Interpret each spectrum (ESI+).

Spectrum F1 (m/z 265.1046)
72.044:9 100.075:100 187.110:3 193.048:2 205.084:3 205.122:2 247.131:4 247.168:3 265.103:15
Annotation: Small ions: 100.075 C5H10NO+, 72.044 C3H6NO+. Retention 0.9 min.

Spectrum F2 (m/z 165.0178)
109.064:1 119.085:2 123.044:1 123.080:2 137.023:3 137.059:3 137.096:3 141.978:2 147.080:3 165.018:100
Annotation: Tentative composition C8H5O4+. This ion alone may not settle the call. Retention 1.5 min.

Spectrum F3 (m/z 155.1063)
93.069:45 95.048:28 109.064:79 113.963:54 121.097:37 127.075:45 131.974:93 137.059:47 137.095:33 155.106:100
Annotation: Composition C9H15O2+; not identified further. Retention 1.9 min.
Annotated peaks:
  93.069: C7H9+ (C2H6O2 lost)
  95.048: C6H7O+ (C3H8O lost)
  109.064: C7H9O+ (C2H6O lost)
  127.075: C7H11O2+ (C2H4 lost)
  137.095: C9H13O+ (H2O lost)
  155.106: precursor

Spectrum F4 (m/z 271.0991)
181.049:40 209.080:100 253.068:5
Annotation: Likely calcium adduct ion: CaC15H19O2+. Retention 2.1 min.

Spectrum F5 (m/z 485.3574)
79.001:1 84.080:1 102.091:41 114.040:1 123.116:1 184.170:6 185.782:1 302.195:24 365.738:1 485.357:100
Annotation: [M+H]+ of C26H48N2O6, probably CC1(C)CC(OC(=O)CCC(=O)OC2CC(C)(C)N(CCO)C(C)(C)C2)CC(C)(C)N1CCO. Retention 2.3 min.
Candidates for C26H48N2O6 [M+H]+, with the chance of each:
  CC1(C)CC(OC(=O)CCC(=O)OC2CC(C)(C)N(CCO)C(C)(C)C2)CC(C)(C)N1CCO (0.70)
  CCON1C(C)(C)CC(OC(=O)CCC(=O)OC2CC(C)(C)N(OCC)C(C)(C)C2)CC1(C)C (0.04)
  not listed (0.26)
Annotated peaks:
  102.091: C5H12NO+
  184.170: C11H22NO+ from *C1CC(C)(C)N(CCO)C(C)(C)C1
  302.195: C15H28NO5+ from *OC(=O)CCC(=O)OC1CC(C)(C)N(CCO)C(C)(C)C1
  485.357: precursor

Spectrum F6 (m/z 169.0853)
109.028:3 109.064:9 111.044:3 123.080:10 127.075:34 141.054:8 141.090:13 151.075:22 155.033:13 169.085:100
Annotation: C9H13O3+; most likely C9H12O3 as [M+H]+. No structure assigned. Retention 2.6 min.
Candidates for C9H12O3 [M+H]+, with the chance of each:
  3-methyl-2-(3-oxobutyl)-2H-furan-5-one, CC(=O)CCC1OC(=O)C=C1C (0.13)
  3,5-dimethyl-5-(2-oxopropyl)furan-2-one, CC(=O)CC1(C)C=C(C)C(=O)O1 (0.04)
  8-oxaspiro[4.5]decane-7,9-dione, O=C1CC2(CCCC2)CC(=O)O1 (0.03)
  not listed (0.80)
Annotated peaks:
  109.028: C6H5O2+ (C3H8O lost)
  109.064: C7H9O+ (C2H4O2 lost)
  111.044: C6H7O2+ (C3H6O lost)
  123.080: C8H11O+ (CH2O2 lost)
  127.075: C7H11O2+ (C2H2O lost)
  141.054: C7H9O3+ (C2H4 lost)
  141.090: C8H13O2+ (CO lost)
  151.075: C9H11O2+ (H2O lost)
  169.085: precursor

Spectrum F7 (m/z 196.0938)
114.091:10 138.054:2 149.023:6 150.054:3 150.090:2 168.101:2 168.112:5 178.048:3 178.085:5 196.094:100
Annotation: Small ions: 150.090 C9H12NO+, 150.054 C8H8NO2+, 138.054 C7H8NO2+, 114.091 C6H12NO+. Retention 2.7 min.

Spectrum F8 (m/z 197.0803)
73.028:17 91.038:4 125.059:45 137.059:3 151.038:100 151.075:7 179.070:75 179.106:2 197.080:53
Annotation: Tentatively beta-Hydroxypropiovanillone, COc1cc(C(=O)CCO)ccc1O (C10H12O4, [M+H]+). Class: Organooxygen compounds. Retention 2.9 min.
Candidates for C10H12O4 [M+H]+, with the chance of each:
  beta-Hydroxypropiovanillone, COc1cc(C(=O)CCO)ccc1O (0.58)
  3-hydroxy-1-(3-hydroxy-4-methoxyphenyl)propan-1-one, COc1ccc(C(=O)CCO)cc1O (0.03)
  not listed (0.39)
Annotated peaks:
  73.028: C3H5O2+ (C7H8O2 lost)
  91.038: C3H7O3+ (C7H6O lost)
  125.059: C7H9O2+ (C3H4O2 lost)
  151.038: C8H7O3+ (C2H6O lost)
  151.075: C9H11O2+ (CH2O2 lost)
  179.070: C10H11O3+ (H2O lost)
  197.080: precursor

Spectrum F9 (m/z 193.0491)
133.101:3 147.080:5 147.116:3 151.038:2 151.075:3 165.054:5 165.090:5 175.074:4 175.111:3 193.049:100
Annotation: Composition C10H9O4+; not identified further. Retention 3.7 min.

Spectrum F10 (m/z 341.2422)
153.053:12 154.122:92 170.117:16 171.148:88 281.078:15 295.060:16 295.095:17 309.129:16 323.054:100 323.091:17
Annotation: C18H33N2O4+; most likely C18H32N2O4 as [M+H]+. No structure assigned. Retention 5.6 min.

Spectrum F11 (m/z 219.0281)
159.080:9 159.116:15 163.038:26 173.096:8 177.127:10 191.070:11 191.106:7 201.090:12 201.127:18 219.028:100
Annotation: Unassigned. Retention 5.7 min.

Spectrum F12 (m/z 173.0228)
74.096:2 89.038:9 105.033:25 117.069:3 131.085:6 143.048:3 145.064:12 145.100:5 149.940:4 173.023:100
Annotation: Tentative composition C10H5O3+. Retention 5.7 min.
Candidates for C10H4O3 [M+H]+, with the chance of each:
  naphtho[2,3-b]oxirene-2,7-dione, O=c1c2oc=2c(=O)c2ccccc12 (0.07)
  naphtho[1,2-b]oxirene-2,3-dione, O=c1c2oc=2c2ccccc2c1=O (0.04)
  not listed (0.89)
Annotated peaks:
  89.038: C7H5+ (C3O3 lost)
  173.023: precursor

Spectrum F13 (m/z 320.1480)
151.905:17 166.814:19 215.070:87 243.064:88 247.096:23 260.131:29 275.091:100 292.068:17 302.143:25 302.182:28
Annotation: Tentative composition C17H22NO5+. A better scan would help confirm this. Retention 6.6 min.
Annotated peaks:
  215.070: C13H11O3+ (C4H11NO2 lost)
  243.064: C14H11O4+ (C3H11NO lost)
  247.096: C14H15O4+ (C3H7NO lost)
  275.091: C15H15O5+ (C2H7N lost)

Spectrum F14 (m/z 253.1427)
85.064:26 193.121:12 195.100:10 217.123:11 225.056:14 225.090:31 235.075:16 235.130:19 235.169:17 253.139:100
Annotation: Mass differences fit C2H4O2 to 193.121. Small ions: 85.064 C5H9O+. Retention 6.6 min.

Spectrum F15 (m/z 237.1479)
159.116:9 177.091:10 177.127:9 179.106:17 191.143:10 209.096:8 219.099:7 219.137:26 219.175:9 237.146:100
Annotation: C14H21O3+; most likely C14H20O3 as [M+H]+. No structure assigned. Retention 7.1 min.
Annotated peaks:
  159.116: C12H15+ (C2H6O3 lost)
  177.091: C11H13O2+ (C3H8O lost)
  177.127: C12H17O+ (C2H4O2 lost)
  179.106: C11H15O2+ (C3H6O lost)
  191.143: C13H19O+ (CH2O2 lost)
  219.137: C14H19O2+ (H2O lost)
  237.146: precursor

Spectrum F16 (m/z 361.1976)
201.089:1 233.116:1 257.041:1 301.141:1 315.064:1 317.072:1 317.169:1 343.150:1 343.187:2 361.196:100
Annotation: Tentative composition C19H30NaO5+. Retention 7.1 min.

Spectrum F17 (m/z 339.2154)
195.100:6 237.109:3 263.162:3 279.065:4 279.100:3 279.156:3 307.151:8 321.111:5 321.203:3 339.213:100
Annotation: Unassigned. Retention 7.1 min.

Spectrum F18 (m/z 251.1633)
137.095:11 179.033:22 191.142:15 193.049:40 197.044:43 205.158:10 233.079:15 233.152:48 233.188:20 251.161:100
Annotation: Mass differences fit H2O to 233.152, CH2O2 to 205.158, C2H4O2 to 191.142. Small ions: 137.095 C9H13O+. Retention 7.9 min.

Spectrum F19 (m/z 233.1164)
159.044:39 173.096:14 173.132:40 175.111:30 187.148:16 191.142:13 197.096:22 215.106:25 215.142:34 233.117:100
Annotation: C14H17O3+; most likely C14H16O3 as [M+H]+. No structure assigned. Retention 8.3 min.
Annotated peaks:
  159.044: C10H7O2+ (C4H10O lost)
  173.096: C12H13O+ (C2H4O2 lost)
  175.111: C12H15O+ (C2H2O2 lost)
  197.096: C14H13O+ (2 H2O lost)
  215.106: C14H15O2+ (H2O lost)
  233.117: precursor

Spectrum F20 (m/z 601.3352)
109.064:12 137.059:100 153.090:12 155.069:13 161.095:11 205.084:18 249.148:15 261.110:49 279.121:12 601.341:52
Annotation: Small ions: 137.059 C8H9O2+, 109.064 C7H9O+. Retention 8.6 min.

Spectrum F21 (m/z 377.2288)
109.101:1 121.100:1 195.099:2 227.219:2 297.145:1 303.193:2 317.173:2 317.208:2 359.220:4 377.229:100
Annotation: Tentative composition C20H34NaO5+. Retention 8.8 min.

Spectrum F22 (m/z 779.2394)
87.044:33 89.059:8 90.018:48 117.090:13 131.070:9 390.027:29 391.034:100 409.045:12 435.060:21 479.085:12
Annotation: Small ions: 131.070 C6H11O3+, 117.090 C6H13O2+, 89.059 C4H9O2+, 87.044 C4H7O2+. Retention 9.7 min.

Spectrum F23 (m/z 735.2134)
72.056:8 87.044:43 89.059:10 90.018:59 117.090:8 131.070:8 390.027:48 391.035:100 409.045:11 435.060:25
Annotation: Small ions: 131.070 C6H11O3+, 117.090 C6H13O2+, 89.059 C4H9O2+, 87.044 C4H7O2+. Retention 9.8 min.

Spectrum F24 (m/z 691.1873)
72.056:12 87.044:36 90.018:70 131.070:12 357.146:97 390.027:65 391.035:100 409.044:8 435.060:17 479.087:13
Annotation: Small ions: 131.070 C6H11O3+, 87.044 C4H7O2+. Retention 9.8 min.

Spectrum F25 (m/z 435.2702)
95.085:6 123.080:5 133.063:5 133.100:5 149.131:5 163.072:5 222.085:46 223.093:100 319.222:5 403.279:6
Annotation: Candidate ion formulas, none certain: C23H40NaO6+ 0.10. Small ions: 149.131 C11H17+. Retention 10.2 min.

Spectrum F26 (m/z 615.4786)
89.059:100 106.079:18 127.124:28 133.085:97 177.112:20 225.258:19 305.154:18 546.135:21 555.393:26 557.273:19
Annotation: Small ions: 133.085 C6H13O3+, 89.059 C4H9O2+. Often a marker: 133.085 (polyethylene glycol unit), 89.059 (polyethylene glycol unit); isomers are possible. Retention 11.2 min.

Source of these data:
Source given for the study: environmental samples
Acquired on: LTQ Orbitrap Elite
Material: sea spray aerosol on filter
Study: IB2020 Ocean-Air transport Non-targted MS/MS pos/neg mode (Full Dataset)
